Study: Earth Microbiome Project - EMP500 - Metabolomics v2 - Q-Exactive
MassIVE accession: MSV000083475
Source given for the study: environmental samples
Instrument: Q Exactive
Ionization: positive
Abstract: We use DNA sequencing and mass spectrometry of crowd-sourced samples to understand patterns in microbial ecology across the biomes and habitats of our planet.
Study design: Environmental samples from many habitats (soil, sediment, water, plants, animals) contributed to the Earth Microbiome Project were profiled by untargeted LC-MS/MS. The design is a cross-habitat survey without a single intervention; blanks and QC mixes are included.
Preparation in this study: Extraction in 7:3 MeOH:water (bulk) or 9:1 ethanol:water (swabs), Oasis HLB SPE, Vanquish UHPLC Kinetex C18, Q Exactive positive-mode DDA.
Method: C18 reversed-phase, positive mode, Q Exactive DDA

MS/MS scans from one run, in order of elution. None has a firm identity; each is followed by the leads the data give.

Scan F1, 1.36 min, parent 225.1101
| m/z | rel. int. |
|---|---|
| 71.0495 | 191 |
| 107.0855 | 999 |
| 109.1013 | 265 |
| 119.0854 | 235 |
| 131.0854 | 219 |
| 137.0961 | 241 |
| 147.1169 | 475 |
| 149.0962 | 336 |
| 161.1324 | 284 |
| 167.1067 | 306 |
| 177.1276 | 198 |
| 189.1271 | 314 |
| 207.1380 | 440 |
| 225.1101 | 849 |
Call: Best ion formula, uncertain: C10H18NaO4+. This spectrum alone may not be enough to confirm it.
Fragment ions: 71.0495 C4H7O+; 107.0855 C8H11+; 109.1013 C8H13+; 119.0854 C9H11+; 137.0961 C9H13O+ loss of CH5NaO3; 149.0962 C10H13O+ loss of H5NaO3; 167.1067 C10H15O2+ loss of H3NaO2; 225.1101 precursor

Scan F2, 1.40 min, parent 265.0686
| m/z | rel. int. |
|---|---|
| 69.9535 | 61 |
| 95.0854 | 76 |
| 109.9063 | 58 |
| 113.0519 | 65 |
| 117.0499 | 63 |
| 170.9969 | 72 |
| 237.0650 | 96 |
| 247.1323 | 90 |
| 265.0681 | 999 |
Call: Best ion formula, uncertain: C11H14NaO6+. This ion alone may not settle the call.

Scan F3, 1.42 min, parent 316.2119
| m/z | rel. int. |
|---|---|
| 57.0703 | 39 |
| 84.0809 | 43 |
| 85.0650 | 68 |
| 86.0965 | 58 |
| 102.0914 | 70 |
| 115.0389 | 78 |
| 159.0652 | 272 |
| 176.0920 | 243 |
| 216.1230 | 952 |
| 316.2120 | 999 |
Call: [M+H]+ of C16H29NO5; best candidate, uncertain: COC(=O)CCC(=O)OCCN1C(C)(C)CC(O)CC1(C)C.
Candidates for C16H29NO5 [M+H]+, with the chance of each: COC(=O)CCC(=O)OCCN1C(C)(C)CC(O)CC1(C)C 0.65; C=C(CC(=O)OC)OOCCN1C(C)(C)CC(O)CC1(C)C 0.06; COC(=O)CCC(=O)OCCN1C(C)(C)CCC(O)C1(C)C 0.03; not listed 0.26
Fragment ions: 57.0703 C4H9+; 84.0809 C5H10N+; 85.0650 C5H9O+; 86.0965 C5H12N+; 102.0914 C5H12NO+; 115.0389 C5H7O3+; 159.0652 C7H11O4+; 176.0920 C7H14NO4+; 216.1230 C10H18NO4+; 316.2120 precursor

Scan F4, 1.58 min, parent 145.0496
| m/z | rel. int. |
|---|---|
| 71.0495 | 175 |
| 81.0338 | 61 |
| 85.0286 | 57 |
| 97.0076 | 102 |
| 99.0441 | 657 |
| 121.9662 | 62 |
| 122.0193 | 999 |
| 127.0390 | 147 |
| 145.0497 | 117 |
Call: The ion is C6H9O4+.

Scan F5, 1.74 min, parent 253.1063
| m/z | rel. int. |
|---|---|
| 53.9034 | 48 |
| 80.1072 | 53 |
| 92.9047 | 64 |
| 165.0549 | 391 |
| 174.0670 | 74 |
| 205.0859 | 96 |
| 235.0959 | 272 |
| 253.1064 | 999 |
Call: Precursor loses H2O to 235.0959. Ranked ion formulas (unconfirmed): C7H18N4O4P+ (58% of fragment height). The first would be C7H17N4O4P as [M+H]+. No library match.

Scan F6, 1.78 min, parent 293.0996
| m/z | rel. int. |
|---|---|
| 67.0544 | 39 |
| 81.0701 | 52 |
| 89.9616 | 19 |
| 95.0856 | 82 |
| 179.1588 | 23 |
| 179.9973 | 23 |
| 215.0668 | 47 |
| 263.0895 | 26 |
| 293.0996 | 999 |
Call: Precursor loses CH2O to 263.0895. Small ions: 95.0856 C7H11+, 81.0701 C6H9+, 67.0544 C5H7+. Formula: undetermined. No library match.

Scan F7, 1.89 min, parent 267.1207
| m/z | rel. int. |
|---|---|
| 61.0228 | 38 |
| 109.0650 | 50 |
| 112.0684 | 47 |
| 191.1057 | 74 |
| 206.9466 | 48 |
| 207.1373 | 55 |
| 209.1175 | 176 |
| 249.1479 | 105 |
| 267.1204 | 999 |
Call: Best ion formula, uncertain: C12H20NaO5+. This ion alone may not settle the call.

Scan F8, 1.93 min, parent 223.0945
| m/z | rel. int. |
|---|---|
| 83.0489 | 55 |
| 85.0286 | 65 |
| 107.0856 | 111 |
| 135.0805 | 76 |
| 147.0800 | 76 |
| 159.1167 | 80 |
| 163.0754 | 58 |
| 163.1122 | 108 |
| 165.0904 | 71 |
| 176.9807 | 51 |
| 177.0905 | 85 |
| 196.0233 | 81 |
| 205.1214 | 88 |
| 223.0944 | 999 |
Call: Best ion formula, uncertain: C10H16NaO4+. This spectrum alone may not be enough to confirm it.
Fragment ions: 83.0489 C5H7O+; 85.0286 C4H5O2+; 107.0856 C8H11+; 135.0805 C9H11O+ loss of CH5NaO3; 147.0800 C10H11O+ loss of H5NaO3; 163.0754 C10H11O2+ loss of H5NaO2; 165.0904 C10H13O2+ loss of H3NaO2; 223.0944 precursor

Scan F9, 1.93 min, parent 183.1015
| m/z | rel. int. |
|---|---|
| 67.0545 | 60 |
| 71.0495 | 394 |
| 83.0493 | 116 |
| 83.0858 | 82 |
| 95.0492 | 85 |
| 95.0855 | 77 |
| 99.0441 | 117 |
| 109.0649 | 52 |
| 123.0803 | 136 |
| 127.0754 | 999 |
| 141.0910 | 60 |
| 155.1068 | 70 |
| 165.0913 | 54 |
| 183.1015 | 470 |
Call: The ion is C10H15O3+. A better scan would help confirm this.
Fragment ions: 67.0545 C5H7+; 71.0495 C4H7O+; 83.0493 C5H7O+; 83.0858 C6H11+; 95.0492 C6H7O+ loss of C4H8O2; 95.0855 C7H11+ loss of C3H4O3; 99.0441 C5H7O2+ loss of C5H8O; 109.0649 C7H9O+ loss of C3H6O2; 123.0803 C8H11O+ loss of C2H4O2; 127.0754 C7H11O2+ loss of C3H4O; 141.0910 C8H13O2+ loss of C2H2O; 155.1068 C9H15O2+ loss of CO; 165.0913 C10H13O2+ loss of H2O; 183.1015 precursor

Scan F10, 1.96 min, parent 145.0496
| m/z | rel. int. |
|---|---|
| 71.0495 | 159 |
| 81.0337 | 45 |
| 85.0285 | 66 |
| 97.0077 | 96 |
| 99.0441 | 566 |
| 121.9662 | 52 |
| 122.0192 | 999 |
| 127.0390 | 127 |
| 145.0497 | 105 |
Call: The ion is C6H9O4+.

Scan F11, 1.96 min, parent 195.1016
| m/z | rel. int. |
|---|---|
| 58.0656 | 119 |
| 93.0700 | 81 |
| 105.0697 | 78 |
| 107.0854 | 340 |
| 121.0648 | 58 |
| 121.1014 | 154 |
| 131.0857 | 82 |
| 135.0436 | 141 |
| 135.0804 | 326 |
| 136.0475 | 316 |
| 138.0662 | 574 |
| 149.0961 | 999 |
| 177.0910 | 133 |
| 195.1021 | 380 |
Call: Likely formula C11H14O3 ([M+H]+, ion C11H15O3+).
Fragment ions: 93.0700 C7H9+; 105.0697 C8H9+ loss of C3H6O3; 107.0854 C8H11+ loss of C3H4O3; 121.0648 C8H9O+ loss of C3H6O2; 135.0436 C8H7O2+ loss of C3H8O; 135.0804 C9H11O+ loss of C2H4O2; 149.0961 C10H13O+ loss of CH2O2; 177.0910 C11H13O2+ loss of H2O; 195.1021 precursor

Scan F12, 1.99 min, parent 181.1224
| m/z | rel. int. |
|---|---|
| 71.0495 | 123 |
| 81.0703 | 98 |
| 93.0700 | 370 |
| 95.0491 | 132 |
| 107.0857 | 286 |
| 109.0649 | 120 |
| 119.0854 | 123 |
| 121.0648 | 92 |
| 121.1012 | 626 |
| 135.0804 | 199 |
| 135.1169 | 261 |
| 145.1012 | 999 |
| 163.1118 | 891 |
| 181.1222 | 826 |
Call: [M+H]+ of C11H16O2, probably Dihydroactinidiolide, CC1(C)CCCC2(C)OC(=O)C=C12.
Candidates for C11H16O2 [M+H]+, with the chance of each: Dihydroactinidiolide, CC1(C)CCCC2(C)OC(=O)C=C12 0.79; not listed 0.21
Fragment ions: 71.0495 C4H7O+; 81.0703 C6H9+; 93.0700 C7H9+ loss of C4H8O2; 95.0491 C6H7O+ loss of C5H10O; 107.0857 C8H11+ loss of C3H6O2; 109.0649 C7H9O+ loss of C4H8O; 119.0854 C9H11+ loss of C2H6O2; 121.0648 C8H9O+ loss of C3H8O; 135.0804 C9H11O+ loss of C2H6O; 163.1118 C11H15O+ loss of H2O; 181.1222 precursor

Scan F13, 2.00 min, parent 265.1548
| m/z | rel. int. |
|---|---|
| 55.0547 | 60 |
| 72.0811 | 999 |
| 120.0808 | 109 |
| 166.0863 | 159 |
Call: Likely Valylphenylalanine, CC(C)C(N)C(=O)NC(Cc1ccccc1)C(=O)O or a close isomer (C14H20N2O3, [M+H]+).
Candidates for C14H20N2O3 [M+H]+, with the chance of each: Valylphenylalanine, CC(C)C(N)C(=O)NC(Cc1ccccc1)C(=O)O 0.77; not listed 0.23
Fragment ions: 55.0547 C4H7+; 72.0811 C4H10N+; 120.0808 C8H10N+; 166.0863 C9H12NO2+ loss of C5H9NO

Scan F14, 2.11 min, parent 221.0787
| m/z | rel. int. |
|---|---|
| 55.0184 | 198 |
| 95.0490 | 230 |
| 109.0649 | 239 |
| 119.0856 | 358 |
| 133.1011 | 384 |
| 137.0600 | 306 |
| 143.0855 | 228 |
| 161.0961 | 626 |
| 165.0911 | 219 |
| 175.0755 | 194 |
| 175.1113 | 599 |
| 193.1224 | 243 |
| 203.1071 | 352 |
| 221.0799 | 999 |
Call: The ion is C10H14NaO4+. This ion alone may not settle the call.
Fragment ions: 55.0184 C3H3O+; 95.0490 C6H7O+; 109.0649 C7H9O+; 119.0856 C9H11+; 137.0600 C8H9O2+ loss of C2H5NaO2; 221.0799 precursor

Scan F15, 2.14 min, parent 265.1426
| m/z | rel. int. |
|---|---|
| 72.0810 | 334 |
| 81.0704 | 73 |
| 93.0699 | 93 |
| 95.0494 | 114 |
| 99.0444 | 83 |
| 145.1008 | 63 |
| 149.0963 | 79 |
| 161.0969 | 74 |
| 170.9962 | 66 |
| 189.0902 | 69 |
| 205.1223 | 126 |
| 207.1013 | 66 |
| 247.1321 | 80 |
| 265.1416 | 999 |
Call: Precursor loses H2O to 247.1321, C2H4O2 to 205.1223. Small ions: 149.0963 C10H13O+, 99.0444 C5H7O2+, 95.0494 C6H7O+, 93.0699 C7H9+, 81.0704 C6H9+, 72.0810 C4H10N+. Ranked ion formulas (unconfirmed): C10H22ClN4O2+ (82% of fragment height). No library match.

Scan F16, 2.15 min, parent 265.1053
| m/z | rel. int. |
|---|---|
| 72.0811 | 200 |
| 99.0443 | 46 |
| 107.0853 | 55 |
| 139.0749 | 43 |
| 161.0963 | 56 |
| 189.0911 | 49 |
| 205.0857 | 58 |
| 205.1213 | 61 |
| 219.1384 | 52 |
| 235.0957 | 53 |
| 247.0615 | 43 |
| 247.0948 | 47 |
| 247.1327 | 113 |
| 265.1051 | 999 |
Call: Best ion formula, uncertain: C12H18NaO5+. This ion alone may not settle the call.

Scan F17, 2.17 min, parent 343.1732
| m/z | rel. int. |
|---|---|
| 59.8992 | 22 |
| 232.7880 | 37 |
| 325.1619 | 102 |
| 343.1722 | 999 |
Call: Best ion formula, uncertain: C15H28NaO7+.
Fragment ions: 325.1619 C15H26NaO6+ loss of H2O; 343.1722 precursor

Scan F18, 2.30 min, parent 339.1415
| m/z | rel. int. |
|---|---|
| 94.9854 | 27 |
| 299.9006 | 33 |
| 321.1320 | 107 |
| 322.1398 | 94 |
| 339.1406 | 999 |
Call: Best ion formula, uncertain: C15H24NaO7+.
Candidates for C15H24O7 [M+Na]+, with the chance of each: CC1CCC2(O)C13CC1(O)OC(OCC2(CO)C1(C)O)C3O 0.24; CC1C(O)CC2(O)C13CC1(O)OC(OCC2(C)C1(C)O)C3O 0.10; not listed 0.66
Fragment ions: 321.1320 C15H22NaO6+ loss of H2O; 322.1398 C15H23NaO6+•; 339.1406 precursor

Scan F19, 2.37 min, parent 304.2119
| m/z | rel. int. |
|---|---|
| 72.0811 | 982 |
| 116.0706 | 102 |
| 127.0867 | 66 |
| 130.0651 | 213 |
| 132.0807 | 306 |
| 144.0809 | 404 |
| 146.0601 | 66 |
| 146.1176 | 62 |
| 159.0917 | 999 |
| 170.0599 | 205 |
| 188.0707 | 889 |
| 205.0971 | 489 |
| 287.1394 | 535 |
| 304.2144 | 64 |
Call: The ion is C15H30NO5+. A better scan would help confirm this. Much of the strong signal is not assigned to this ion.

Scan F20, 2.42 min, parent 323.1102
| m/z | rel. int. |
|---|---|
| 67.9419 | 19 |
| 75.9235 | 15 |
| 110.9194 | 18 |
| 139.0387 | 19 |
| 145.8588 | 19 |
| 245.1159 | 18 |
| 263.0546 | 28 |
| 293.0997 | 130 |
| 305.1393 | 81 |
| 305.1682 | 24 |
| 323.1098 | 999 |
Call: Likely formula C14H20O7 ([M+Na]+, ion C14H20NaO7+).

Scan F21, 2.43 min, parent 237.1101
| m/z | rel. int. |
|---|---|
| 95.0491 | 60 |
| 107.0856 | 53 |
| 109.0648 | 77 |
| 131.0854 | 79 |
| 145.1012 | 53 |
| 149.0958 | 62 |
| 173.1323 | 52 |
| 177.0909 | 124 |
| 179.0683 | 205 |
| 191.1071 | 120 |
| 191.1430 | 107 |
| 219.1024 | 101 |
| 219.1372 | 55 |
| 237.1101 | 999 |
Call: Small ions: 149.0958 C10H13O+, 109.0648 C7H9O+, 107.0856 C8H11+, 95.0491 C6H7O+. Formula: undetermined. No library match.

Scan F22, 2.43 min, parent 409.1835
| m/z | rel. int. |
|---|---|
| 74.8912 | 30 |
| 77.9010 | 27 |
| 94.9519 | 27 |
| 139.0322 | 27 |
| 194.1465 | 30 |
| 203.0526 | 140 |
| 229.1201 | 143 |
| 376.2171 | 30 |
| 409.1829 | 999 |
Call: Likely formula C19H30O8 ([M+Na]+, ion C19H30NaO8+).
Candidates for C19H30O8 [M+Na]+, with the chance of each: Citroside A, CC(=O)C=C=C1C(C)(C)CC(O)CC1(C)OC1OC(CO)C(O)C(O)C1O 0.10; CC1=C(O)C(=O)CC(C)(C)C1C=CC(C)OC1OC(CO)C(O)C(O)C1O 0.08; not listed 0.82
Fragment ions: 203.0526 C6H12NaO6+; 229.1201 C13H18NaO2+; 409.1829 precursor

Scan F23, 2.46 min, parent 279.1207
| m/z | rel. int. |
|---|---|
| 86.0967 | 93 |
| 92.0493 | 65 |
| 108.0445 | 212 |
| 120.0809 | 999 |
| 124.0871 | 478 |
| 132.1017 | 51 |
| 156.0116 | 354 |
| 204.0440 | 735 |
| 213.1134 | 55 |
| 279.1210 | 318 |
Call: Small ions: 132.1017 C6H14NO2+, 124.0871 C6H10N3+, 120.0809 C8H10N+, 108.0445 C6H6NO+, 92.0493 C6H6N+, 86.0967 C5H12N+. Possible markers: 120.0809 (phenylalanine immonium). Formula: undetermined. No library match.

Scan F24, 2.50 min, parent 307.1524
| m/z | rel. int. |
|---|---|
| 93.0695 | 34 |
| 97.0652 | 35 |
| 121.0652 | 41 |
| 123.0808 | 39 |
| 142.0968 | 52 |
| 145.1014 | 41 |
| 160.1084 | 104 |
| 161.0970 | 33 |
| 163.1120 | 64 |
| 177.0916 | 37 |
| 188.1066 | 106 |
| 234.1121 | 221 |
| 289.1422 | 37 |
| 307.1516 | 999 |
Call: Best ion formula, uncertain: C15H24NaO5+. This ion alone may not settle the call.

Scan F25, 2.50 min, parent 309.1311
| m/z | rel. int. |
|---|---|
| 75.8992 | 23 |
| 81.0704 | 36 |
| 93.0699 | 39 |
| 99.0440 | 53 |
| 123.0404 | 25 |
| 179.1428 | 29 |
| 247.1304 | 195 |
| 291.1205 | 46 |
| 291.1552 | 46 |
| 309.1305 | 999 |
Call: Best ion formula, uncertain: C14H22NaO6+.
Fragment ions: 81.0704 C6H9+; 93.0699 C7H9+; 99.0440 C5H7O2+; 179.1428 C12H19O+; 247.1304 C13H20NaO3+ loss of CH2O3; 291.1205 C14H20NaO5+ loss of H2O; 309.1305 precursor

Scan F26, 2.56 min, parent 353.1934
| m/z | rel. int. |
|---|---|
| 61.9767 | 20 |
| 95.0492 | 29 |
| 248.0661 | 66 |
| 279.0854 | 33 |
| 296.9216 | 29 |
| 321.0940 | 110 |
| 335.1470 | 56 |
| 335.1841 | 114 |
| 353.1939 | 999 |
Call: Best ion formula, uncertain: C17H30NaO6+.

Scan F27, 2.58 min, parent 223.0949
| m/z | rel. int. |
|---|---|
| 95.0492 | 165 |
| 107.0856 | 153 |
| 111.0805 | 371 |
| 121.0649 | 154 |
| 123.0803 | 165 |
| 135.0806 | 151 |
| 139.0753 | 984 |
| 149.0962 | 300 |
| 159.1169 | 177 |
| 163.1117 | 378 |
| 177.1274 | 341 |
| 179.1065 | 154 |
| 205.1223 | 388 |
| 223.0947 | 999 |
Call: Likely formula C10H16O4 ([M+Na]+, ion C10H16NaO4+).
Fragment ions: 95.0492 C6H7O+; 107.0856 C8H11+; 111.0805 C7H11O+; 121.0649 C8H9O+; 123.0803 C8H11O+; 135.0806 C9H11O+ loss of CH5NaO3; 139.0753 C8H11O2+ loss of C2H5NaO2; 149.0962 C10H13O+ loss of H3NaO3; 223.0947 precursor

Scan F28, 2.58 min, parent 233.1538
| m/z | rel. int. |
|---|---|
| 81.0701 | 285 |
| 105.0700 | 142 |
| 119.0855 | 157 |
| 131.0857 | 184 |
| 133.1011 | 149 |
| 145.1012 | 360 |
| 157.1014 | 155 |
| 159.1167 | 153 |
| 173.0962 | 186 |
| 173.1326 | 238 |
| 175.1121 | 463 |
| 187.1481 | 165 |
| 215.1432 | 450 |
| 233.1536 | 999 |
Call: Precursor loses H2O to 215.1432, CH2O2 to 187.1481. Small ions: 119.0855 C9H11+, 105.0700 C8H9+, 81.0701 C6H9+. Formula: undetermined. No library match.

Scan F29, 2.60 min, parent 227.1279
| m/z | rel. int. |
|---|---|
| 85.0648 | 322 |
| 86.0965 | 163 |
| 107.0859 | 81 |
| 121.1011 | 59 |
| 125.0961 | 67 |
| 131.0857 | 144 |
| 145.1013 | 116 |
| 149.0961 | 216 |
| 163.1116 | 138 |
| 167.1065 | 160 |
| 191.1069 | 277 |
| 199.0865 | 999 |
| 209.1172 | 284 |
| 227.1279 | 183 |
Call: Precursor loses H2O to 209.1172, 2 H2O to 191.1069, C2H4O2 to 167.1065, CH2O2 + H2O to 163.1116. Small ions: 163.1116 C11H15O+, 149.0961 C10H13O+, 125.0961 C8H13O+, 107.0859 C8H11+, 86.0965 C5H12N+, 85.0648 C5H9O+. Possible markers: 86.0965 (leucine or isoleucine immonium). Formula: undetermined. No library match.
